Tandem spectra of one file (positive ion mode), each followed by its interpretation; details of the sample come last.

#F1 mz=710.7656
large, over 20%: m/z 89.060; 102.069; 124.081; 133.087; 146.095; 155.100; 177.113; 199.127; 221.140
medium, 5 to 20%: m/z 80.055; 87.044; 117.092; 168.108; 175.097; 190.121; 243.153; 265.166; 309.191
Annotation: Fragments with one fitting formula: 117.092 C6H13O2+, 89.060 C4H9O2+, 87.044 C4H7O2+. Formula: undetermined. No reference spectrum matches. It comes off at 269 s.

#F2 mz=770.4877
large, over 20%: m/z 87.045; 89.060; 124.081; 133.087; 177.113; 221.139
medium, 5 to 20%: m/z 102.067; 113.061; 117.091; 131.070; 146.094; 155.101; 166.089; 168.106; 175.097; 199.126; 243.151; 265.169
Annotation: Fragments with one fitting formula: 89.060 C4H9O2+, 87.045 C4H7O2+. Formula: undetermined. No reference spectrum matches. It comes off at 272 s.

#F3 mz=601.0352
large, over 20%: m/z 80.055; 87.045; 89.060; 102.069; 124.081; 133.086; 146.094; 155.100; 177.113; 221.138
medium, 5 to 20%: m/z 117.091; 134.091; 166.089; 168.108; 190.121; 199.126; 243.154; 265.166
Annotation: Fragments with one fitting formula: 117.091 C6H13O2+, 89.060 C4H9O2+, 87.045 C4H7O2+. Formula: undetermined. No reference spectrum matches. It comes off at 272 s.

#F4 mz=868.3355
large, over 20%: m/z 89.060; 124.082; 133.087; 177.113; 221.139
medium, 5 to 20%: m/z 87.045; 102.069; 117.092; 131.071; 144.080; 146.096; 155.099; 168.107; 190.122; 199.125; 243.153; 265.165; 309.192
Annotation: Fragments with one fitting formula: 146.096 C10H12N+, 131.071 C6H11O3+, 117.092 C6H13O2+, 89.060 C4H9O2+, 87.045 C4H7O2+. Formula: undetermined. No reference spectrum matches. It comes off at 270 s.

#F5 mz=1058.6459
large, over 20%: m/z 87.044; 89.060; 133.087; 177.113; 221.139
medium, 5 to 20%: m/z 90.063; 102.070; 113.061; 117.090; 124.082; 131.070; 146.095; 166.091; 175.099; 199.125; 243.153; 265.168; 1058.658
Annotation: Fragments with one fitting formula: 89.060 C4H9O2+, 87.044 C4H7O2+. Formula: undetermined. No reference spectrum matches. It comes off at 268 s.

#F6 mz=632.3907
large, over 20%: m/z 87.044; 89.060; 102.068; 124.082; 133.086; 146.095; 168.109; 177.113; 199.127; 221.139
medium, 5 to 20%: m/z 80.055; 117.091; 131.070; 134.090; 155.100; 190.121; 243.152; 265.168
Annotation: Fragments with one fitting formula: 89.060 C4H9O2+, 87.044 C4H7O2+. Formula: undetermined. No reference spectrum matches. It comes off at 274 s.

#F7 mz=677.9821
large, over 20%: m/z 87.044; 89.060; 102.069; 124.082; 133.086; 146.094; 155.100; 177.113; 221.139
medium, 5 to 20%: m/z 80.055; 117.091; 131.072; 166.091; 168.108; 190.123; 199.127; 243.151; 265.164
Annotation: Fragments with one fitting formula: 117.091 C6H13O2+, 89.060 C4H9O2+, 87.044 C4H7O2+. Formula: undetermined. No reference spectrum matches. It comes off at 272 s.

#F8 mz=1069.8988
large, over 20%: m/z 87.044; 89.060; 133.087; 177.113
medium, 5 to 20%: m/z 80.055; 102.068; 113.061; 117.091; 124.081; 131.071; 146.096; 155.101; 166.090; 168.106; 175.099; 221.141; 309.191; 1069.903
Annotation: Fragments with one fitting formula: 146.096 C10H12N+, 89.060 C4H9O2+, 87.044 C4H7O2+. Formula: undetermined. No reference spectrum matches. It comes off at 269 s.

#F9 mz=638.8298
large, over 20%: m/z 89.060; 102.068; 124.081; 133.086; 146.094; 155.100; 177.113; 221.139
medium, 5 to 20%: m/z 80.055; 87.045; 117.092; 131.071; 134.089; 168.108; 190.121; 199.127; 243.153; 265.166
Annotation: Fragments with one fitting formula: 131.071 C6H11O3+, 117.092 C6H13O2+, 89.060 C4H9O2+, 87.045 C4H7O2+. Formula: undetermined. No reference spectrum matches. It comes off at 270 s.

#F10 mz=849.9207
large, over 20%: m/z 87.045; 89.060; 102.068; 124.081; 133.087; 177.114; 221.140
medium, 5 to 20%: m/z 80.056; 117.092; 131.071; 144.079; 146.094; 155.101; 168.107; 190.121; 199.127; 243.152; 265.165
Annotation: Fragments with one fitting formula: 131.071 C6H11O3+, 89.060 C4H9O2+, 87.045 C4H7O2+. Formula: undetermined. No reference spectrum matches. It comes off at 269 s.

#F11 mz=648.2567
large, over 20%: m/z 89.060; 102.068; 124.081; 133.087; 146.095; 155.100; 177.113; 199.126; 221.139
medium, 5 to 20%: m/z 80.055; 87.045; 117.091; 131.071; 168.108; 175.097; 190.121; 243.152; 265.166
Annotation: Fragments with one fitting formula: 131.071 C6H11O3+, 117.091 C6H13O2+, 89.060 C4H9O2+, 87.045 C4H7O2+. Formula: undetermined. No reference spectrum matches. It comes off at 271 s.

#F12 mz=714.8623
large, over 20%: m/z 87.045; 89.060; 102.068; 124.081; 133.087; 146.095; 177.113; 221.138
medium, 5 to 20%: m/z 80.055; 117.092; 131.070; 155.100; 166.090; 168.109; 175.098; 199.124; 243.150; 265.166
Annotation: Fragments with one fitting formula: 131.070 C6H11O3+, 89.060 C4H9O2+, 87.045 C4H7O2+. Formula: undetermined. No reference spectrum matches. It comes off at 273 s.

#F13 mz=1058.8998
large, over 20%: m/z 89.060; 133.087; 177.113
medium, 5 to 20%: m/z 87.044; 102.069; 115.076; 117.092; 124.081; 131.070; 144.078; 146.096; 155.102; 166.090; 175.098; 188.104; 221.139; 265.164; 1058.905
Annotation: Fragments with one fitting formula: 146.096 C10H12N+, 131.070 C6H11O3+, 115.076 C6H11O2+, 89.060 C4H9O2+, 87.044 C4H7O2+. Formula: undetermined. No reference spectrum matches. It comes off at 268 s.

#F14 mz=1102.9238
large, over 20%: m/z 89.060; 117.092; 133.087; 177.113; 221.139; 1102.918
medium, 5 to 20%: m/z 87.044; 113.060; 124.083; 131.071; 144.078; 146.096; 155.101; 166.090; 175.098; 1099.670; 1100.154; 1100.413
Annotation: Fragments with one fitting formula: 146.096 C10H12N+, 117.092 C6H13O2+, 113.060 C6H9O2+, 89.060 C4H9O2+, 87.044 C4H7O2+. Formula: undetermined. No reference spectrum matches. It comes off at 269 s.

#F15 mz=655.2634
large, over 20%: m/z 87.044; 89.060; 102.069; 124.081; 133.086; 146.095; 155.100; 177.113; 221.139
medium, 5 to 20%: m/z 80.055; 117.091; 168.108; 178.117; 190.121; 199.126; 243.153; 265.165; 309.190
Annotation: Fragments with one fitting formula: 117.091 C6H13O2+, 89.060 C4H9O2+, 87.044 C4H7O2+. Formula: undetermined. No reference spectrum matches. It comes off at 271 s.

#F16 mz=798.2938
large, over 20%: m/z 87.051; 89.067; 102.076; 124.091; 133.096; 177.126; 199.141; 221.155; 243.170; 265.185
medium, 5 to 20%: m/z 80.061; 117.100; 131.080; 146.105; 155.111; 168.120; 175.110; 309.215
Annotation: Fragments with one fitting formula: 131.080 C5H11N2O2+. Formula: undetermined. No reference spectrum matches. It comes off at 257 s.

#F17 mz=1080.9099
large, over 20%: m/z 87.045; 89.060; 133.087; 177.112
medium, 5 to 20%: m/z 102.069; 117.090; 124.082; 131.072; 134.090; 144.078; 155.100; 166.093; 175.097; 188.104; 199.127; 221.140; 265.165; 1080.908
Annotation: Fragments with one fitting formula: 89.060 C4H9O2+, 87.045 C4H7O2+. Formula: undetermined. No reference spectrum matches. It comes off at 268 s.

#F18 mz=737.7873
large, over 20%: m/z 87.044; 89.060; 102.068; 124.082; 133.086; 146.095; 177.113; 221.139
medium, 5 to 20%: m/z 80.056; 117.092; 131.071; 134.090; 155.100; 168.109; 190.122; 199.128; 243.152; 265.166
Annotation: Fragments with one fitting formula: 131.071 C6H11O3+, 117.092 C6H13O2+, 89.060 C4H9O2+, 87.044 C4H7O2+. Formula: undetermined. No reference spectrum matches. It comes off at 269 s.

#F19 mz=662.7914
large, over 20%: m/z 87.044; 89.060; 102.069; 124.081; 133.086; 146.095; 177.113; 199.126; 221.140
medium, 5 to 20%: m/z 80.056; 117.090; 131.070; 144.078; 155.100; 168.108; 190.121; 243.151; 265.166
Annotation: Fragments with one fitting formula: 89.060 C4H9O2+, 87.044 C4H7O2+. Formula: undetermined. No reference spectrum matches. It comes off at 274 s.

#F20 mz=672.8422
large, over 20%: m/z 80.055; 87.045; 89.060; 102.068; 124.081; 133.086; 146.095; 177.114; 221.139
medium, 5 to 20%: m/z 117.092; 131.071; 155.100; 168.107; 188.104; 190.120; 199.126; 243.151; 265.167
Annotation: Fragments with one fitting formula: 89.060 C4H9O2+, 87.045 C4H7O2+. Formula: undetermined. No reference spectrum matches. It comes off at 272 s.

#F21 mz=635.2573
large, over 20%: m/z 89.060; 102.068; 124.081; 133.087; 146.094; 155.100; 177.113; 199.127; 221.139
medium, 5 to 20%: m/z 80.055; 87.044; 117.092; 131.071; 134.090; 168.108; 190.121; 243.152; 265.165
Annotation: Fragments with one fitting formula: 117.092 C6H13O2+, 89.060 C4H9O2+, 87.044 C4H7O2+. Formula: undetermined. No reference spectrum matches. It comes off at 270 s.

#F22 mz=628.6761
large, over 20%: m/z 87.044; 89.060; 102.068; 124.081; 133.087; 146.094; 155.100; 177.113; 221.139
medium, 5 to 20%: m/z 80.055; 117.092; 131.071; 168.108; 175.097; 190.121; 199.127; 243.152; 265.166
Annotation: Fragments with one fitting formula: 131.071 C6H11O3+, 117.092 C6H13O2+, 89.060 C4H9O2+, 87.044 C4H7O2+. Formula: undetermined. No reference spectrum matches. It comes off at 270 s.

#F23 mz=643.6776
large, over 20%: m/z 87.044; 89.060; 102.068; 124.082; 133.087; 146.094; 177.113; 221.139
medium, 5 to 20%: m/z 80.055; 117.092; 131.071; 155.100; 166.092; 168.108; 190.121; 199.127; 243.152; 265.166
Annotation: Fragments with one fitting formula: 131.071 C6H11O3+, 89.060 C4H9O2+, 87.044 C4H7O2+. Formula: undetermined. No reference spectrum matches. It comes off at 271 s.

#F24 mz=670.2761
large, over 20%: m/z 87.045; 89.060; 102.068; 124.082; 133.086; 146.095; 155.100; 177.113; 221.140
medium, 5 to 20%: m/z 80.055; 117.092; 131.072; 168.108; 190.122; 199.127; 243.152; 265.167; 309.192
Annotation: Fragments with one fitting formula: 117.092 C6H13O2+, 89.060 C4H9O2+. Formula: undetermined. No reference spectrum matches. It comes off at 271 s.

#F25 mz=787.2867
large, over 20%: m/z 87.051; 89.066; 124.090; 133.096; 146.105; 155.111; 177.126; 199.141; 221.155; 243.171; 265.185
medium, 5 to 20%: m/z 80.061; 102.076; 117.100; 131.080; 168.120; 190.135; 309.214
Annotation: Fragments with one fitting formula: 131.080 C5H11N2O2+. Formula: undetermined. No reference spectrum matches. It comes off at 257 s.

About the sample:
Species: Homo sapiens
Mass spectrometer: maXis
Preparation in this study: Dry fecal swabs extracted in 90% ethanol, resuspended in 50% methanol; reverse-phase C18 LC, positive electrospray, qTOF (maXis).
Study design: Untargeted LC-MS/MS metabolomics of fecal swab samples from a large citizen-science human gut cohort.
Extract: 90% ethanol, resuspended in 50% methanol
Material: feces
Data set: AmericanGut3K dataset
Accession: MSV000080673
